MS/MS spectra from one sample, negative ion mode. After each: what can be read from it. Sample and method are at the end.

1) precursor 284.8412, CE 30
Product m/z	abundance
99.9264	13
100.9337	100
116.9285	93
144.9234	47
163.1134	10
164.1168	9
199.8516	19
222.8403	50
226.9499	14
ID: Likely inorganic or metal-containing ion. Retention time: 6.3 min.

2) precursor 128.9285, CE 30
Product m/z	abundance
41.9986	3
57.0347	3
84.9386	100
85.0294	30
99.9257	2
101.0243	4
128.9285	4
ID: Likely inorganic or metal-containing ion. The spectrum may be mixed. Retention time: 6.3 min.

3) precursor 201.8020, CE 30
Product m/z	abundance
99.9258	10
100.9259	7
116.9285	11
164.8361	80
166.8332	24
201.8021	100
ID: Likely inorganic or metal-containing ion. Retention time: 6.3 min.

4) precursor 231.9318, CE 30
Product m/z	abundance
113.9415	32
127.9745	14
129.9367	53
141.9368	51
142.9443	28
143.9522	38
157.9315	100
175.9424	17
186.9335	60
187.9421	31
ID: Likely inorganic or metal-containing ion. Retention time: 6.3 min.

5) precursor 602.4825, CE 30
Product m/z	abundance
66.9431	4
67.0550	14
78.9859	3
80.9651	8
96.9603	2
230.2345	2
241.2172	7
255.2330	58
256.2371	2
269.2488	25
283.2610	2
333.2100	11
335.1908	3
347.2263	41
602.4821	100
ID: Fragments: 347.2263 C18H35O4S-, 269.2488 C17H33O2-, 255.2330 C16H31O2-. Tentative composition C34H68NO5S-. Likely class: Fatty Acyls. Retention time: 6.3 min.

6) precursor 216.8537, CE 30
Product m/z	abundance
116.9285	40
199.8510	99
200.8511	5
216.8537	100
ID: Likely inorganic or metal-containing ion. Retention time: 6.3 min.

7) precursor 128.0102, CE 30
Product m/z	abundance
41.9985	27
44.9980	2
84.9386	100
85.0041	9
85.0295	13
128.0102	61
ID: Peaks explained: 85.0041 C2HN2O2-, 41.9985 CNO-. Composition C3H2N3O3-; not identified further. Retention time: 6.3 min.

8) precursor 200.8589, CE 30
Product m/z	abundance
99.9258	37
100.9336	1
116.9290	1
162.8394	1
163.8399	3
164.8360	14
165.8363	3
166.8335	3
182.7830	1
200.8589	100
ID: Likely inorganic or metal-containing ion. Retention time: 6.3 min.

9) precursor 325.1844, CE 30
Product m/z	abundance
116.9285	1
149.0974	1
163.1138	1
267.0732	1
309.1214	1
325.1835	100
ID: Composition C18H29O3S-; not identified further. This scan alone may not settle the call. Retention time: 6.3 min.

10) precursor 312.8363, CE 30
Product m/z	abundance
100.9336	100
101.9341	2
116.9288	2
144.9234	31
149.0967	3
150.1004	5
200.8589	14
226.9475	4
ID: Likely inorganic or metal-containing ion. Retention time: 6.3 min.

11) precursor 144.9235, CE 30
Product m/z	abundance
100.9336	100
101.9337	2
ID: Likely inorganic or metal-containing ion. This scan alone may not settle the call. Retention time: 6.3 min.

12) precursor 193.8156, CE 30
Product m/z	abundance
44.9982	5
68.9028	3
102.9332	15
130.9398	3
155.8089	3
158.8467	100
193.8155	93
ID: Likely inorganic or metal-containing ion. Retention time: 6.3 min.

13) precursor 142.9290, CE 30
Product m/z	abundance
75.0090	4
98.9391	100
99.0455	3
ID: Likely inorganic or metal-containing ion. Retention time: 6.3 min.

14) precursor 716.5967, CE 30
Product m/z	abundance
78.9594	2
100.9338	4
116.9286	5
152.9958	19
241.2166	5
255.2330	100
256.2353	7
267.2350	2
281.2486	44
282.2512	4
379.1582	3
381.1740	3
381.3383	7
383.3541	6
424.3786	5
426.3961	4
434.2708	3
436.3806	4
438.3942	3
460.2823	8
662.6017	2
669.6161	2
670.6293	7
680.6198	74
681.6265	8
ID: Neutral losses: HCl to 680.6198. Assigned ions: 680.6198 C42H82NO5-, 281.2486 C18H33O2-, 255.2330 C16H31O2-. Ion C42H83ClNO5-, likely [M+Cl]- of C42H83NO5; structure open. Retention time: 6.3 min.

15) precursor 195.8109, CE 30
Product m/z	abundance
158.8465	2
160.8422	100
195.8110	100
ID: Likely inorganic or metal-containing ion. Retention time: 6.3 min.

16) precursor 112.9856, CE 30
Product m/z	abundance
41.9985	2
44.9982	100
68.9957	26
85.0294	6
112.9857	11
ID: Neutral losses: CO2 to 68.9957. Composition C2F3O2-; not identified further. Some main peaks are unassigned, so the spectrum may be mixed. Retention time: 6.3 min.

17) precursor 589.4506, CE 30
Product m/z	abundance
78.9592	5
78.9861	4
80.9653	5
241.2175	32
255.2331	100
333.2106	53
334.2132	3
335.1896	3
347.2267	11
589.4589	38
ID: Formula candidates: C33H65O6S- (score 0.88, explains 77%); C35H62N2O3P- (score 0.11, explains 69%). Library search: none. Retention time: 6.3 min.

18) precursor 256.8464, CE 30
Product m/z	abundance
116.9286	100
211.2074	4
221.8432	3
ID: Likely inorganic or metal-containing ion. Retention time: 6.3 min.

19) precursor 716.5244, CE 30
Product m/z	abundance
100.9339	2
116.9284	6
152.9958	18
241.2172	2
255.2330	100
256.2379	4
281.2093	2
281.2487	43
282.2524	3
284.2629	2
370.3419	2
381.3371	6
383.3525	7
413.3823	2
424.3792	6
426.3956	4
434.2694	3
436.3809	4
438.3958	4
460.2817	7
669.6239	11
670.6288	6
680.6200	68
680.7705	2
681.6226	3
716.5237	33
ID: Peaks explained: 383.3525 C24H47O3-, 281.2487 C18H33O2-, 255.2330 C16H31O2-, 152.9958 C3H6O5P-. Ion C39H75NO8P-, likely [M-H]- of C39H76NO8P; structure open. Likely class: Glycerophospholipids. The spectrum may be mixed. Retention time: 6.3 min.
Ranked candidates for C39H76NO8P [M-H]-: LNAPE 16:0/N-18:1, CCCCCCCCC=CCCCCCCCC(=O)NCCOP(=O)(O)OCC(O)COC(=O)CCCCCCCCCCCCCCC, p=24%; CCCCCCC=CCCCCCCCCCC(=O)OCC(O)COP(=O)(O)OCCNC(=O)CCCCCCCCCCCCCCC, p=3%; other, p=73%

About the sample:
Source: Lacticaseibacillus casei
Instrument: Thermo Orbitrap Exploris 120
Preparation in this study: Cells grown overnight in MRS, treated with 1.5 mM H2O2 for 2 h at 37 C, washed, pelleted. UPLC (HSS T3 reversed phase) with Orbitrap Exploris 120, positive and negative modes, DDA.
Sample metadata: material: bacterial cells; time: 2 hours; treatment: hydrogen peroxide oxidative stress; dose: 1.5 mM; genotype: wild type; method: negative ion mode, reversed phase; medium: MRS
Dataset: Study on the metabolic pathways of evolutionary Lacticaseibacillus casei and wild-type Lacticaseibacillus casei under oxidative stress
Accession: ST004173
